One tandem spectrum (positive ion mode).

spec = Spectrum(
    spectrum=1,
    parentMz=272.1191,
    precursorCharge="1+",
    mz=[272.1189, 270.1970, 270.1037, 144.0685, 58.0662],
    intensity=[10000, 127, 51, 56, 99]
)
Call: Ion formula C18H14N3+; adduct and structure open. A better scan would help confirm this. Retention time: 11.6 min.

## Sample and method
Organism or sample type: Homo sapiens
Instrument: Q Exactive
Study design: Human cell lines (HCT116, HEK293, MCF7, HepG2) were treated with the short-chain fatty acids acetate, propionate or butyrate, against untreated controls, to study effects on histone acetylation and SCFA metabolism. Metabolomics with 13C-labelled SCFAs and siRNA knockdowns of ACLY, ACSS2 and PCC were also run.
Sample: material: cultured cells; time: 1 h; treatment: untreated
Data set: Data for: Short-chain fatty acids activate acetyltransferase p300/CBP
